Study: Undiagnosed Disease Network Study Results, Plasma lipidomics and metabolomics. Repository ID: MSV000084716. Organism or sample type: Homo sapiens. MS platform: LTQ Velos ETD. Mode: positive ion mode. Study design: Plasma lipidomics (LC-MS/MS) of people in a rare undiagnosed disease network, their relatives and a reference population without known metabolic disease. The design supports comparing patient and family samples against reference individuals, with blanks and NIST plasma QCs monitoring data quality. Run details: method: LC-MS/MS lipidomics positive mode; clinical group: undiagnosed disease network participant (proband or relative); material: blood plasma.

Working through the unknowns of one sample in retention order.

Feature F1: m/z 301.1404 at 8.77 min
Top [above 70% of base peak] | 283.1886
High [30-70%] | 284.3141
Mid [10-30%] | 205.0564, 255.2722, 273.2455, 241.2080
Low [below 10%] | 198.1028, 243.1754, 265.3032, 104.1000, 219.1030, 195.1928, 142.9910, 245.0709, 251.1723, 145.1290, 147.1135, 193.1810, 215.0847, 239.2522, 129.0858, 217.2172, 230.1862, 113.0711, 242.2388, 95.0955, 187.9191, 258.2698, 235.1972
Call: Best ion formula, uncertain: C16H22NaO4+. A better scan would help confirm this. Some main peaks are unassigned, so the spectrum may be mixed.

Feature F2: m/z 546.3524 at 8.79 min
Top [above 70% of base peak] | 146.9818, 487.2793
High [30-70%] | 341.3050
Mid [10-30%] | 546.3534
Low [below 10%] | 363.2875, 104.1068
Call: Probably LPC 18:0, C26H54NO7P, as [M+Na]+.
Annotated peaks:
m/z 546.3534 C26H54NNaO7P+ precursor
m/z 487.2793 C23H45NaO7P+ (loss of C3H9N)
m/z 341.3050 C21H41O3+
m/z 146.9818 C2H5NaO4P+

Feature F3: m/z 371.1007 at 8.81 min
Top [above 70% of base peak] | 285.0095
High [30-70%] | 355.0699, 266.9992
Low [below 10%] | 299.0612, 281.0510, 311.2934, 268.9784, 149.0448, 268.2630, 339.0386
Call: Likely siloxane background ion. A better scan would help confirm this.

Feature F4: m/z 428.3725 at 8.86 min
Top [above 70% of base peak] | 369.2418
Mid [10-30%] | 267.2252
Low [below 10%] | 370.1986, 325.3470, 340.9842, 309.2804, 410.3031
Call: Best ion formula, uncertain: C25H50NO4+. Some main peaks are unassigned, so the spectrum may be mixed.

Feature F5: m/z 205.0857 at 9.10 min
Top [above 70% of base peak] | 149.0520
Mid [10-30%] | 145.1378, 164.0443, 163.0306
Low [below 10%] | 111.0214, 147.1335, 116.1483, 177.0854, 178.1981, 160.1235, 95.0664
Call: The ion is C12H13O3+. A better scan would help confirm this. Some main peaks are unassigned, so the spectrum may be mixed.

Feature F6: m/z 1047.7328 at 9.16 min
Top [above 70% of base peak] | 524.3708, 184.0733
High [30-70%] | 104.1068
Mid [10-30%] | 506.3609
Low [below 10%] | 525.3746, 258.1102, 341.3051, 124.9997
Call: The ion is C52H109N2O14P2+.
Annotated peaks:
m/z 184.0733 C5H15NO4P+
m/z 104.1068 C5H14NO+

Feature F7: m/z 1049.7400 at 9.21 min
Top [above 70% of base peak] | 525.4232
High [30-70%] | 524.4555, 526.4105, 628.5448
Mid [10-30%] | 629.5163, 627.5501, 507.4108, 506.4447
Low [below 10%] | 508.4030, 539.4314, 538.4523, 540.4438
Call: The ion is C52H109N2O14P2+. The selected precursor is its M+2 isotope peak.

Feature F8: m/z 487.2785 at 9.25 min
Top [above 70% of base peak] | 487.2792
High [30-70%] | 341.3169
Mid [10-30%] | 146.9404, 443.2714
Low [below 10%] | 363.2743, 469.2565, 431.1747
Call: Best ion formula, uncertain: C23H45NaO7P+. A better scan would help confirm this.

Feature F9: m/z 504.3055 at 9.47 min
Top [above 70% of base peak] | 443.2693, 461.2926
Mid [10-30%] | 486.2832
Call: The ion is C23H48NNaO7P+. A better scan would help confirm this. Some main peaks are unassigned, so the spectrum may be mixed.

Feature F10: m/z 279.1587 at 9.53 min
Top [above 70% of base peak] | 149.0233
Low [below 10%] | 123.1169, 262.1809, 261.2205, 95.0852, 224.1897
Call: Tentatively Dibutyl phthalate, CCCCOC(=O)c1ccccc1C(=O)OCCCC or a related isomer (C16H22O4, [M+H]+). Likely class: Benzene and substituted derivatives.
Annotated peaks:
m/z 149.0233 C8H5O3+ (loss of C8H18O)
Candidates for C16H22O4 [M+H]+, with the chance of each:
Dibutyl phthalate, CCCCOC(=O)c1ccccc1C(=O)OCCCC (51%)
Diisobutyl phthalate, CC(C)COC(=O)c1ccccc1C(=O)OCC(C)C (7%)
MEHP, CCCCC(CC)COC(=O)c1ccccc1C(=O)O (5%)
other (37%)

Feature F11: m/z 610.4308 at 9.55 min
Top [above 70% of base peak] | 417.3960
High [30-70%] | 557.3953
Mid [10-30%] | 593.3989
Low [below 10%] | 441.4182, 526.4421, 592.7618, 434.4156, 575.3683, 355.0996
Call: Best ion formula, uncertain: C34H60NO8+. Likely class: Prenol lipids. A better scan would help confirm this.
Annotated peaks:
m/z 417.3960 C28H51NO+•

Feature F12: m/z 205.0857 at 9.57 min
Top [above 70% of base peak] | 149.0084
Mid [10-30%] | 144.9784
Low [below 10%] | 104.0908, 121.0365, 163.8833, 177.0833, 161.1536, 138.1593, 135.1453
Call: Best ion formula, uncertain: C12H13O3+. A better scan would help confirm this. Some main peaks are unassigned, so the spectrum may be mixed.

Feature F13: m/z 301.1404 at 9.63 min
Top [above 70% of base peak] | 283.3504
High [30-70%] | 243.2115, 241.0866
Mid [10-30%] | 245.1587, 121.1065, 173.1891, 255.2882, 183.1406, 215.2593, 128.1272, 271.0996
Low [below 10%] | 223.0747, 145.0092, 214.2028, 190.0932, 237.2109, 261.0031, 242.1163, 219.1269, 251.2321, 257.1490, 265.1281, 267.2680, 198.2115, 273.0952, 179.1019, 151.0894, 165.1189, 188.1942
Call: The ion is C16H22NaO4+. Another ion of the same compound would help confirm this. Some main peaks are unassigned, so the spectrum may be mixed.

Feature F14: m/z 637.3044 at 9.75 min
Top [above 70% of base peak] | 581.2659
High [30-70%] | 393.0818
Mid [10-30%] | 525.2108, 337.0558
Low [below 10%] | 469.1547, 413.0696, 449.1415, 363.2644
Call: Best ion formula, uncertain: C33H51O8P2+. A better scan would help confirm this.

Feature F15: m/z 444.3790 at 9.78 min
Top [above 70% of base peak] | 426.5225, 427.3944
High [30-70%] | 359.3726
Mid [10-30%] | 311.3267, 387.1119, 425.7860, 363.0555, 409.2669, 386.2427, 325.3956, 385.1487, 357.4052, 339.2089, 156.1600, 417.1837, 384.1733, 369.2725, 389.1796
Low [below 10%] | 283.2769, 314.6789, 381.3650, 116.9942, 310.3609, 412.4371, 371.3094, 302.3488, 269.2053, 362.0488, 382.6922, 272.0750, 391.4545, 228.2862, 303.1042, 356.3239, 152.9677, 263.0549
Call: Likely siloxane background ion. A better scan would help confirm this.

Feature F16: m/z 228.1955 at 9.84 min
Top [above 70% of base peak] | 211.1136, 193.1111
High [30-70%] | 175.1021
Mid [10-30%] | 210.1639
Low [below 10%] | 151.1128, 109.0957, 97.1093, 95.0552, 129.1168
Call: Best ion formula, uncertain: C13H26NO2+. A better scan would help confirm this. Some main peaks are unassigned, so the spectrum may be mixed.
